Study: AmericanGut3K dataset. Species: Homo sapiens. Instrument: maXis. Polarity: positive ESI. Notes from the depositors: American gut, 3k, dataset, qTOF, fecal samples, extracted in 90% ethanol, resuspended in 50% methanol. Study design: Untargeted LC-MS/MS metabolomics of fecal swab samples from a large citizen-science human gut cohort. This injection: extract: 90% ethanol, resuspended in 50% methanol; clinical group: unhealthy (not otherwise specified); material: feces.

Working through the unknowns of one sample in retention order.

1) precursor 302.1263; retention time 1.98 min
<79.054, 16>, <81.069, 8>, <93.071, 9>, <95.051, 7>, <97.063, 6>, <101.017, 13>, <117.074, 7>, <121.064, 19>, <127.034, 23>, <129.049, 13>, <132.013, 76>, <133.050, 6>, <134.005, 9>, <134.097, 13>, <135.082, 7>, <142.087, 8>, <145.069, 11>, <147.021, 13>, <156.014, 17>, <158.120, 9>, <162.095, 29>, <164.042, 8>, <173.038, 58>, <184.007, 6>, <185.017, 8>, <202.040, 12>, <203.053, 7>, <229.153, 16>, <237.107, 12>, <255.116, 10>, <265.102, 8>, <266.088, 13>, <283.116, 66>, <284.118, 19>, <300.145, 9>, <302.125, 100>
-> Low-mass fragments fit 135.082 C9H11O+, 134.097 C9H12N+, 79.054 C6H7+. No formula scored well. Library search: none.

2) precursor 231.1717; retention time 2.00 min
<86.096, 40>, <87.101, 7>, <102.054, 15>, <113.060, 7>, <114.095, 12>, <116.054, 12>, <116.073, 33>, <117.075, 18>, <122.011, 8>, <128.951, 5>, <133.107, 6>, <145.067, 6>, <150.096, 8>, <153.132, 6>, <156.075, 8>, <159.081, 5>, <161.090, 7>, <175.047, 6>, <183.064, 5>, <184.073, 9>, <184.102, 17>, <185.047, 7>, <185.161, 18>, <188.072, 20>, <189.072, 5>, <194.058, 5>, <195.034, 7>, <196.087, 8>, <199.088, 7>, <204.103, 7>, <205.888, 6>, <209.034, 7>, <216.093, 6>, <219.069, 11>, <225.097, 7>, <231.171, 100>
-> Ion formula C11H23N2O3+; adduct and structure open. A better scan would help confirm this.

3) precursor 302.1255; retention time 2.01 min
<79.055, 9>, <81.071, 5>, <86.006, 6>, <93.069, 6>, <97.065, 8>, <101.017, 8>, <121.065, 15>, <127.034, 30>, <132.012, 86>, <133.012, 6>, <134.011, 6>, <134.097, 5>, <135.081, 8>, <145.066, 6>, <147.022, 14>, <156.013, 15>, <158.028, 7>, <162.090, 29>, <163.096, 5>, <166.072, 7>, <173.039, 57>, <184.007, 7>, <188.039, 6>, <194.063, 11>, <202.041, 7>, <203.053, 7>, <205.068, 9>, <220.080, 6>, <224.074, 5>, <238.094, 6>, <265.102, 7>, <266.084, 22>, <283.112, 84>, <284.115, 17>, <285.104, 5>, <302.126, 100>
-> Low-mass fragments fit 134.097 C9H12N+, 81.071 C6H9+, 79.055 C6H7+. No formula scored well. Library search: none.

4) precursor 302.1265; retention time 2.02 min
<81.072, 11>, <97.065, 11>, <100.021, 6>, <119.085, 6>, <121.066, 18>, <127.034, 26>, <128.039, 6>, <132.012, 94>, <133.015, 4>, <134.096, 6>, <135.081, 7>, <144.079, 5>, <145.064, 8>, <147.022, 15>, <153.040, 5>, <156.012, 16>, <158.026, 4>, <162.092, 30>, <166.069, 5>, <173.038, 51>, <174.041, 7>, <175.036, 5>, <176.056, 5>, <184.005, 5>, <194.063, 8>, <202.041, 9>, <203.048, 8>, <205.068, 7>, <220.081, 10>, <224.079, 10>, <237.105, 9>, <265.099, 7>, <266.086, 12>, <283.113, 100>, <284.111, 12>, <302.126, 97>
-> Low-mass fragments fit 135.081 C9H11O+, 134.096 C9H12N+. No formula scored well. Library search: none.

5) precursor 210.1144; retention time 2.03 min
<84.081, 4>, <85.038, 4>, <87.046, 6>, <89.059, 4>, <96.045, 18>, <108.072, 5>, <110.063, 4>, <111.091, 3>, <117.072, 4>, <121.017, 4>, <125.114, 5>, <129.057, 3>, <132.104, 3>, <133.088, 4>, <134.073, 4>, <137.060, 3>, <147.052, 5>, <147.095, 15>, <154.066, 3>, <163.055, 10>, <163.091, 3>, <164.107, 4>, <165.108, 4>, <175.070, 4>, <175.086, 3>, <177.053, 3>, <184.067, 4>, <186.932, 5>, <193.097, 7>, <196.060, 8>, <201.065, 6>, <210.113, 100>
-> Low-mass fragments fit 96.045 C5H6NO+, 89.059 C4H9O2+, 84.081 C5H10N+. Possible markers: 89.059 (polyethylene glycol unit), 84.081 (lysine or pipecolate immonium). No formula scored well. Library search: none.

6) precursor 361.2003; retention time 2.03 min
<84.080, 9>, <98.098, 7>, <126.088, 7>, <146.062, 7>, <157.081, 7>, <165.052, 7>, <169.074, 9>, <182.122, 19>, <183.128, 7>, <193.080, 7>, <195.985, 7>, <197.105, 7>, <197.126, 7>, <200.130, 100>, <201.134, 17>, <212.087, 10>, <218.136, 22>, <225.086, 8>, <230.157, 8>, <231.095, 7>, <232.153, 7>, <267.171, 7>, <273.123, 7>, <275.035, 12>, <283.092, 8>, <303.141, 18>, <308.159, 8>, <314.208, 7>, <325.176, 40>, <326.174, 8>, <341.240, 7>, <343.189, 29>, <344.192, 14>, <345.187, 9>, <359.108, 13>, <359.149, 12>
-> Low-mass fragments fit 98.098 C6H12N+, 84.080 C5H10N+. No formula scored well. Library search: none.

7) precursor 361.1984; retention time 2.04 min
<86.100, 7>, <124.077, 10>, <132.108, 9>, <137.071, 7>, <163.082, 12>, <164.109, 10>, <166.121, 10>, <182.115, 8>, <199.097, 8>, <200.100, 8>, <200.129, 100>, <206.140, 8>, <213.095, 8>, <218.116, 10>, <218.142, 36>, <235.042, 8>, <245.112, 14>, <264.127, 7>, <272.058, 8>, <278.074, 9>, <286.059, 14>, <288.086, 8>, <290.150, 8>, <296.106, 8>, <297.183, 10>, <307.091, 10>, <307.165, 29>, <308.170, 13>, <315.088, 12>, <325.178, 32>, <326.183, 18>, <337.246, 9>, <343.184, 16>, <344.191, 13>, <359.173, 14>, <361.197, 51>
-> Tentative composition C16H29N2O7+. A better scan would help confirm this. (p = 0.71).
Peaks: 124.077 C7H10NO+; 137.071 C7H9N2O+; 199.097 C10H15O4+ (loss of C6H14N2O3); 200.129 C10H18NO3+ (loss of C6H11NO4); 206.140 C9H20NO4+ (loss of C7H9NO3); 218.142 C13H18N2O+•; 297.183 C15H25N2O4+ (loss of CH2O2 + H2O); 307.165 C16H23N2O4+ (loss of 3 H2O); 325.178 C16H25N2O5+ (loss of 2 H2O); 361.197 C16H29N2O7+ precursor

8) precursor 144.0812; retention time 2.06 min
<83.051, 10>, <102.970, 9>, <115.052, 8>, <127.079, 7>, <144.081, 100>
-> Tentative composition C10H10N+.

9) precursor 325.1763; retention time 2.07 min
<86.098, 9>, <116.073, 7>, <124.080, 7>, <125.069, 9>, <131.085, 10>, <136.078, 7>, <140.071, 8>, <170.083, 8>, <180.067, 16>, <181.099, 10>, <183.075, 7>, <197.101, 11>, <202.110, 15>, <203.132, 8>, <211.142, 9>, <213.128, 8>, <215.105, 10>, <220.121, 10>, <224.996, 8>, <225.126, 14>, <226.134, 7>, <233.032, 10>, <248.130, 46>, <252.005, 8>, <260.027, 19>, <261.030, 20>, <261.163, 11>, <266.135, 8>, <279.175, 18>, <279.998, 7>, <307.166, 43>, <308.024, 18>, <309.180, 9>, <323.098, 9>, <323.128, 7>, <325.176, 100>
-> Tentative composition C16H25N2O5+.

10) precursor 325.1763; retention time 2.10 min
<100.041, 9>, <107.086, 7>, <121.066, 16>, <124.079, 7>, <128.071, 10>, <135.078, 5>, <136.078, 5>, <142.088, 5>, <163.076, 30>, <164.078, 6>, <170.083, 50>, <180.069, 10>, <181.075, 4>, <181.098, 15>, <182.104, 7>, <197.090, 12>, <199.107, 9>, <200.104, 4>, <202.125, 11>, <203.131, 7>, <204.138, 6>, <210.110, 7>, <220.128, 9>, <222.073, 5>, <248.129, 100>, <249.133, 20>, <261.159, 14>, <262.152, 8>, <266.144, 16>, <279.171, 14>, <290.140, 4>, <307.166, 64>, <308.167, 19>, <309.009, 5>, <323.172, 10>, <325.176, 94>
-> Tentative composition C16H25N2O5+. (p = 0.85).
Peaks: 107.086 C8H11+; 121.066 C8H9O+; 128.071 C6H10NO2+ (loss of C10H15NO3); 142.088 C7H12NO2+ (loss of C9H13NO3); 163.076 C10H11O2+ (loss of C6H14N2O3); 181.098 C9H13N2O2+ (loss of C7H12O3); 202.125 C13H16NO+ (loss of C3H9NO4); 204.138 C13H18NO+ (loss of C3H7NO4); 248.129 C14H18NO3+ (loss of C2H7NO2); 279.171 C15H23N2O3+ (loss of CH2O2); 290.140 C16H20NO4+ (loss of H2O + NH3); 307.166 C16H23N2O4+ (loss of H2O); 325.176 C16H25N2O5+ precursor

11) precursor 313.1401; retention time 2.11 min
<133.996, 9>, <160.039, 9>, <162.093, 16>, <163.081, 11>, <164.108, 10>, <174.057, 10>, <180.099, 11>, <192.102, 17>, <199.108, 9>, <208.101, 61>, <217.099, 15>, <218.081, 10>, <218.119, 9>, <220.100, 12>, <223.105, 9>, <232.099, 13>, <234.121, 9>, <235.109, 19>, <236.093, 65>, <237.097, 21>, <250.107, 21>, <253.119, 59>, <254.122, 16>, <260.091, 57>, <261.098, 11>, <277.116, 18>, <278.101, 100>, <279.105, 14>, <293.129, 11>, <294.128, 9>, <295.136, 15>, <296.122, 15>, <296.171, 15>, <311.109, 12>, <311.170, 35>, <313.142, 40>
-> Tentative composition C14H21N2O6+. A better scan would help confirm this.

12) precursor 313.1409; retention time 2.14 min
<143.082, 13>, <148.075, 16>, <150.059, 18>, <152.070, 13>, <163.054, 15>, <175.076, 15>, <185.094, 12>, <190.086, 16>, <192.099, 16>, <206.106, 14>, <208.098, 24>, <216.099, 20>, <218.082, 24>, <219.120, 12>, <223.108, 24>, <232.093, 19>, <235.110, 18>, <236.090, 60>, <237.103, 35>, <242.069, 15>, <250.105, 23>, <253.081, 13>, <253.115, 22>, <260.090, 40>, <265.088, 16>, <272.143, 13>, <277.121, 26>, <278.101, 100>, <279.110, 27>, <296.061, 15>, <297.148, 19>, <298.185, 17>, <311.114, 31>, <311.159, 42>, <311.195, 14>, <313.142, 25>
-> Tentative composition C14H21N2O6+. A better scan would help confirm this.

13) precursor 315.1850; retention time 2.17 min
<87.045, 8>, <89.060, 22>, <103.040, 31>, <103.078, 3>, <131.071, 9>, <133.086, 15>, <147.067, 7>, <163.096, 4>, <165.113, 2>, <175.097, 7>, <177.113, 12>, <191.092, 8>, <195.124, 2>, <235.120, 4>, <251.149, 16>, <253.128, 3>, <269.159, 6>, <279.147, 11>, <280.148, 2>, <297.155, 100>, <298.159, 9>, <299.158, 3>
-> Reads as magnesium adduct ion (MgC15H31O3S+). (p = 0.50)

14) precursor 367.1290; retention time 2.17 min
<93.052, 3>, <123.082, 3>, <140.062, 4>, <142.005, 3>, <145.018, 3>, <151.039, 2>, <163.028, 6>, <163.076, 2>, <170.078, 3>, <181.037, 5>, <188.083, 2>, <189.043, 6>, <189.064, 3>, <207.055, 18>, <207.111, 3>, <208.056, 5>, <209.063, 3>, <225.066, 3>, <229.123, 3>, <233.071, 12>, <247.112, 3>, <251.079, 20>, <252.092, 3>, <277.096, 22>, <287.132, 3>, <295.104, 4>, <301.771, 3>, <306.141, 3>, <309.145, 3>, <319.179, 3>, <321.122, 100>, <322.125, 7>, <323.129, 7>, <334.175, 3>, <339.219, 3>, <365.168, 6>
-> Tentative composition C20H19N2O5+. A better scan would help confirm this.

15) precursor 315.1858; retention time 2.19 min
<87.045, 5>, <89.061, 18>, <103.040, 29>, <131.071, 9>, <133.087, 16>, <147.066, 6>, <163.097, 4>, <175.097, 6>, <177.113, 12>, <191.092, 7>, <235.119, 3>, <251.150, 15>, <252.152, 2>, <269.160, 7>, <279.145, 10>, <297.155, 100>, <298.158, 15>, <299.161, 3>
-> Reads as magnesium adduct ion (MgC15H31O3S+). (p = 0.50)

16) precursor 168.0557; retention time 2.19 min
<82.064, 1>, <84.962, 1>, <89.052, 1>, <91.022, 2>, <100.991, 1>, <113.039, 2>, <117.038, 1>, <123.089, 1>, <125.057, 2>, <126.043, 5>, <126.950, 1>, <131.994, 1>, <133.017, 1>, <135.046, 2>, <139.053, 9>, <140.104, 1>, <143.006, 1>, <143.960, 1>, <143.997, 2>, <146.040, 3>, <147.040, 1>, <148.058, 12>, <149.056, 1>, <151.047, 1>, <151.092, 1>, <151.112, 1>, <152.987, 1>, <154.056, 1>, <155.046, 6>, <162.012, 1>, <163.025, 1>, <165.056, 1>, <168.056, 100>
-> Low-mass fragments fit 113.039 C9H5+. No formula scored well. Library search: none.
